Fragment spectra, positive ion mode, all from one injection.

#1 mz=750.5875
m/z 104.1075 (999) C5H14NO+ / 132.1024 (332) C6H14NO2+ / 748.5999 (48) / 750.5892 (921) precursor.
Interpretation: C44H80NO8+; most likely C44H79NO8 as [M+H]+. No structure assigned. Class: Glycerolipids. Observed at 1277 s.

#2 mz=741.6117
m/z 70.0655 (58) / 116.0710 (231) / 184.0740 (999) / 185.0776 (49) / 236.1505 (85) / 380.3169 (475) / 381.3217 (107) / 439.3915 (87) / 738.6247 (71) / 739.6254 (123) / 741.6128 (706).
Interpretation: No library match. No formula scored well. Fragments with one fitting formula: 116.0710 C5H10NO2+, 70.0655 C4H8N+. Observed at 1277 s.

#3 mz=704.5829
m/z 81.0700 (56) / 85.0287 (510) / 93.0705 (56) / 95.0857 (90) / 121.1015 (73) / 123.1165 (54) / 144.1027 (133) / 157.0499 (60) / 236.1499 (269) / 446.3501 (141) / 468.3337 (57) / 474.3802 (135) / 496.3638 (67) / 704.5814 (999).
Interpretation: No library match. Tentative formulas, best first: C43H78NO6+, score 0.89. If C43H78NO6+: fragments: 496.3638 C28H50NO6+, 474.3802 C26H52NO6+, 468.3337 C26H46NO6+, 236.1499 C10H22NO5+, 157.0499 C7H9O4+, 123.1165 C9H15+, 121.1015 C9H13+, 95.0857 C7H11+, 93.0705 C7H9+, 85.0287 C4H5O2+, 81.0700 C6H9+. Observed at 1277 s.

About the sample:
Organism or sample type: Orbicella faveolata
Acquired on: impact II
Study design: Extracts of the stony coral Orbicella faveolata collected in the field at several reef sites and seasons, comparing corals healthy or affected by stony coral tissue loss disease (SCTLD). Some diseased corals were treated with amoxicillin, epoxy or both. The study explores metabolome differences linked to disease state and treatment.
Preparation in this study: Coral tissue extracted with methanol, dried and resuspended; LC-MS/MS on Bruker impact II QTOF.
Setting: Sand
Health: healthy (SCTLD absent)
Material: coral tissue extract
Time: Winter
Dataset: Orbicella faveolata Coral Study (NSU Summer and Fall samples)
